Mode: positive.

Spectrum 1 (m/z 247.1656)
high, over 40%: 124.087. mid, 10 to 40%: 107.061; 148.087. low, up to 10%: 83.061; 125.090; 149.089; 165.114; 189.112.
Best ion formula, uncertain: C12H19N6+. Retention time: 110 s.
Peak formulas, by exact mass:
- 107.061: C6H7N2+
- 124.087: C6H10N3+
- 148.087: C8H10N3+ loss of C4H9N3
- 165.114: C8H13N4+ loss of C4H6N2

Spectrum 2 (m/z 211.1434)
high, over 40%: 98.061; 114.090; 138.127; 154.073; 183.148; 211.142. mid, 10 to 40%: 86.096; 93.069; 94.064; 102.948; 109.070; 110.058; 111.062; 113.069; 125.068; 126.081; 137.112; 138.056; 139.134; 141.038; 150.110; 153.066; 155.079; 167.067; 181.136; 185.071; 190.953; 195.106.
Tentatively Cyclo(proline-leucine), CC(C)CC1NC(=O)C2CCCN2C1=O or a related isomer (C11H18N2O2, [M+H]+). Retention time: 145 s.
Structure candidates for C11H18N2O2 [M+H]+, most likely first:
- Cyclo(proline-leucine), CC(C)CC1NC(=O)C2CCCN2C1=O (56%)
- something else (44%)
Peak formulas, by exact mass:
- 86.096: C5H12N+
- 93.069: C7H9+
- 94.064: C6H8N+
- 98.061: C5H8NO+
- 114.090: C6H12NO+ loss of C5H7NO
- 138.056: C7H8NO2+ loss of C4H11N
- 138.127: C9H16N+ loss of C2H3NO2
- 153.066: C7H9N2O2+ loss of C4H10
- 183.148: C10H19N2O+ loss of CO
- 211.142: precursor

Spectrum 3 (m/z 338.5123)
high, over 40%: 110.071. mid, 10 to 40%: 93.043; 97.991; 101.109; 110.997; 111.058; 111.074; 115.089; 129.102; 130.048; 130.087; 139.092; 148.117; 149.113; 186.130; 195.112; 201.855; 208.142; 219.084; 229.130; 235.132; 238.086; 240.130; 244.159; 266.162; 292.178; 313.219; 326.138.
Low-mass fragments fit 115.089 C5H11N2O+, 101.109 C5H13N2+. No formula scored well. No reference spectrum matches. Retention time: 197 s.

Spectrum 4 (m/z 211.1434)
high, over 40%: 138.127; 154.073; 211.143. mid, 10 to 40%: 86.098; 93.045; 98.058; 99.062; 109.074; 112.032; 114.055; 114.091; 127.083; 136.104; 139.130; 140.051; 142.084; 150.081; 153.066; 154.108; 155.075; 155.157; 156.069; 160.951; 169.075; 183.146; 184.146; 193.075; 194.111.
Tentatively Cyclo(proline-leucine), CC(C)CC1NC(=O)C2CCCN2C1=O or a related isomer (C11H18N2O2, [M+H]+). Retention time: 209 s.

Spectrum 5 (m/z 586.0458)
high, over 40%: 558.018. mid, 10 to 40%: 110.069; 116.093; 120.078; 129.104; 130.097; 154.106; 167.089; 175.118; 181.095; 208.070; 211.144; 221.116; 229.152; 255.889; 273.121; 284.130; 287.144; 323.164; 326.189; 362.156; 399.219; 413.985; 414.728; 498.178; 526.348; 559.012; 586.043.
Neutral losses: C2H4 to 558.018. No formula scored well. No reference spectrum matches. Retention time: 239 s.

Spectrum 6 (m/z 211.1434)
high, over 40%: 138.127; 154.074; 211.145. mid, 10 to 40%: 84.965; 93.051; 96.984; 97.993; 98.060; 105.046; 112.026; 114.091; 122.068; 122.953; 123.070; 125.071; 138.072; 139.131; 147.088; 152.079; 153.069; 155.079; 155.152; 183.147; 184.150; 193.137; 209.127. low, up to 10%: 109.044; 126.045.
Tentatively Cyclo(proline-leucine), CC(C)CC1NC(=O)C2CCCN2C1=O or a related isomer (C11H18N2O2, [M+H]+). Likely class: Carboxylic acids and derivatives. Retention time: 241 s.
Structure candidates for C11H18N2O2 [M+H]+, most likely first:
- Cyclo(proline-leucine), CC(C)CC1NC(=O)C2CCCN2C1=O (56%)
- something else (44%)
Peak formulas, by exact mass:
- 98.060: C5H8NO+
- 105.046: C6H5N2+
- 114.091: C6H12NO+ loss of C5H7NO
- 125.071: C6H9N2O+ loss of C5H10O
- 138.127: C9H16N+ loss of C2H3NO2
- 211.145: precursor

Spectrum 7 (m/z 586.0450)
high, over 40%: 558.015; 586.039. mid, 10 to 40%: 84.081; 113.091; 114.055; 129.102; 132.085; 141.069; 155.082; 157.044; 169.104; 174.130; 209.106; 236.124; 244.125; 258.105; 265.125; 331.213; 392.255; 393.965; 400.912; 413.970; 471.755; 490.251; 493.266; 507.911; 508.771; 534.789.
Neutral losses: C2H4 to 558.015. Low-mass fragments fit 84.081 C5H10N+. Possible markers: 84.081 (lysine or pipecolate immonium). No formula scored well. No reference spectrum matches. Retention time: 273 s.

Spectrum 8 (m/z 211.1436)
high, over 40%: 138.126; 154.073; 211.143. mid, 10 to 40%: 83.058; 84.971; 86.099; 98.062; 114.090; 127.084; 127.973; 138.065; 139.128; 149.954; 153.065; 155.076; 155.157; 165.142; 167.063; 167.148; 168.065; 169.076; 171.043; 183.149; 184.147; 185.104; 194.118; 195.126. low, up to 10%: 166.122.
Tentatively Cyclo(proline-leucine), CC(C)CC1NC(=O)C2CCCN2C1=O or a related isomer (C11H18N2O2, [M+H]+). Likely class: Carboxylic acids and derivatives. Retention time: 274 s.
Structure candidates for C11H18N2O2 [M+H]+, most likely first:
- Cyclo(proline-leucine), CC(C)CC1NC(=O)C2CCCN2C1=O (24%)
- CCCCC1NC(=O)C2CCCN2C1=O (4%)
- something else (72%)
Peak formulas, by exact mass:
- 98.062: C5H8NO+
- 114.090: C6H12NO+ loss of C5H7NO
- 138.126: C9H16N+ loss of C2H3NO2
- 153.065: C7H9N2O2+ loss of C4H10
- 166.122: C10H16NO+ loss of CH3NO
- 183.149: C10H19N2O+ loss of CO
- 194.118: C11H16NO2+ loss of NH3
- 211.143: precursor

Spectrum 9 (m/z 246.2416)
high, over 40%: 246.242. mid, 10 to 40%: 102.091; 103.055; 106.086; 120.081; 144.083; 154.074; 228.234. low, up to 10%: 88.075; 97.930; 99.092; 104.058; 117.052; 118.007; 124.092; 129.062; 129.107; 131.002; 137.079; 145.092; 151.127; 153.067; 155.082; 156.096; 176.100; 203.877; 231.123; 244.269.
Best ion formula, uncertain: C14H32NO2+. Retention time: 277 s.

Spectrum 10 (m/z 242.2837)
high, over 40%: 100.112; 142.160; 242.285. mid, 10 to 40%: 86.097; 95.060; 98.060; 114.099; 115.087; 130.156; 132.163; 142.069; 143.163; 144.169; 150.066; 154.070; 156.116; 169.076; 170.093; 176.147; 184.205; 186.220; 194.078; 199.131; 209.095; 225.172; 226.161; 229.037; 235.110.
[M]+ of C16H36N; best candidate, uncertain: Tetrabutylammonium, CCCC[N+](CCCC)(CCCC)CCCC. Some main peaks are unassigned, so the spectrum may be mixed. Retention time: 293 s.

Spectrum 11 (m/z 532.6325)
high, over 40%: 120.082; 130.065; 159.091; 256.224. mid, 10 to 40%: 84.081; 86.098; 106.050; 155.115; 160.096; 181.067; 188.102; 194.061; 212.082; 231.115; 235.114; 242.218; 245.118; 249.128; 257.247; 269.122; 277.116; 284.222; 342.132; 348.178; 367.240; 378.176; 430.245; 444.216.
Low-mass fragments fit 106.050 C3H8NO3+, 86.098 C5H12N+, 84.081 C5H10N+. Possible markers: 86.098 (leucine or isoleucine immonium), 84.081 (lysine or pipecolate immonium). No formula scored well. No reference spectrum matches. Retention time: 317 s.

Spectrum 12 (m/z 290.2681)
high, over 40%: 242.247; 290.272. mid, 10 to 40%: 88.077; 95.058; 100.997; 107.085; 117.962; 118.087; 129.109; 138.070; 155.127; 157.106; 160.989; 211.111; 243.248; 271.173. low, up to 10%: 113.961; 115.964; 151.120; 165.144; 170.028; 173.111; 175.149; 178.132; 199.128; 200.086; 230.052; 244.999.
Best ion formula, uncertain: C16H36NO3+. Retention time: 325 s.

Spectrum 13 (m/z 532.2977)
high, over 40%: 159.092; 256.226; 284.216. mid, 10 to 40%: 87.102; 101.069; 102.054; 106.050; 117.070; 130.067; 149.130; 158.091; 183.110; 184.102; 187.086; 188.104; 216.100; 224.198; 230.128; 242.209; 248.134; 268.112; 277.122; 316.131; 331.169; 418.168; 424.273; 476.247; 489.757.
Low-mass fragments fit 102.054 C4H8NO2+. No formula scored well. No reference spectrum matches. Retention time: 351 s.

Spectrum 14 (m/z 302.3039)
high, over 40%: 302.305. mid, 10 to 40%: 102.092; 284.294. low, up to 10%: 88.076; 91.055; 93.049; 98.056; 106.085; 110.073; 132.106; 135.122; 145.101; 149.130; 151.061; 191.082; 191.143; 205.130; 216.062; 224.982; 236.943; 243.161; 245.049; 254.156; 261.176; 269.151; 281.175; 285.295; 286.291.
Best ion formula, uncertain: C18H40NO2+. Retention time: 357 s.

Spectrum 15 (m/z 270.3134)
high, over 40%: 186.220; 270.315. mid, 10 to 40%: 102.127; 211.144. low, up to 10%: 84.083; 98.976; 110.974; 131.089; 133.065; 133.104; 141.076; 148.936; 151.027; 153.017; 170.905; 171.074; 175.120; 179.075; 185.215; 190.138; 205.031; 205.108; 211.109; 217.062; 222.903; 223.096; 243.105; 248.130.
Best ion formula, uncertain: C18H40N+. This scan alone may not settle the call. Retention time: 372 s.

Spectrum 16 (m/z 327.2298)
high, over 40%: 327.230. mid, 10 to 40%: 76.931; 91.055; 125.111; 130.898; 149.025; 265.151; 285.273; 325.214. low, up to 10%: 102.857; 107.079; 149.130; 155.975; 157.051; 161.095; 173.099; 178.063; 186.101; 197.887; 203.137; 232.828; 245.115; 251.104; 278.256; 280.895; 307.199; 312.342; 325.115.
Best ion formula, uncertain: C22H31O2+. This scan alone may not settle the call. Retention time: 421 s.

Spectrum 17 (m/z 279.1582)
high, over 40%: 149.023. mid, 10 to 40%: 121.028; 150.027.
Tentatively Dibutyl phthalate, CCCCOC(=O)c1ccccc1C(=O)OCCCC or a related isomer (C16H22O4, [M+H]+). Likely class: Benzene and substituted derivatives. Retention time: 425 s.
Structure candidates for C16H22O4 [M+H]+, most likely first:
- Dibutyl phthalate, CCCCOC(=O)c1ccccc1C(=O)OCCCC (52%)
- Diisobutyl phthalate, CC(C)COC(=O)c1ccccc1C(=O)OCC(C)C (15%)
- MEHP, CCCCC(CC)COC(=O)c1ccccc1C(=O)O (3%)
- something else (30%)
Peak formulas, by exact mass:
- 121.028: C7H5O2+
- 149.023: C8H5O3+

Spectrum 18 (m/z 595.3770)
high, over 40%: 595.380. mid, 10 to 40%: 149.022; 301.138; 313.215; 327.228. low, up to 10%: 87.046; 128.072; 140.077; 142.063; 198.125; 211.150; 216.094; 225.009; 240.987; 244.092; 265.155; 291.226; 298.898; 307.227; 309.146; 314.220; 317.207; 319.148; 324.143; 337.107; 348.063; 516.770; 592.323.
Best ion formula, uncertain: C31H56NaO9+. Another ion of the same compound would help confirm this. Retention time: 430 s.
Peak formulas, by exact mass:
- 211.150: C16H19+
- 291.226: C17H32NaO2+
- 317.207: C18H30NaO3+
- 327.228: C20H32NaO2+
- 595.380: precursor

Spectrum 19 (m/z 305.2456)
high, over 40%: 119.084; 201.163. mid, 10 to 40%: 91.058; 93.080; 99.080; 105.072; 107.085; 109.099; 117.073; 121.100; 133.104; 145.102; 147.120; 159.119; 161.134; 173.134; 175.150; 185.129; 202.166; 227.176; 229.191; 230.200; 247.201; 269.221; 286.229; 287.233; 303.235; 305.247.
Ion formula C20H33O2+; adduct and structure open. Some main peaks are unassigned, so the spectrum may be mixed. Retention time: 440 s.

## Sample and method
Source given for the study: environmental samples
MS platform: maXis
Study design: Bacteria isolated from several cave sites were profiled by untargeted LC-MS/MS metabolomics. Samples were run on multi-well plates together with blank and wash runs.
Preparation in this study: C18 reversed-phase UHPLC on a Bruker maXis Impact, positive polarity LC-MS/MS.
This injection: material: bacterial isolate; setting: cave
Dataset: Cave Bacteria Metabolic Profiling
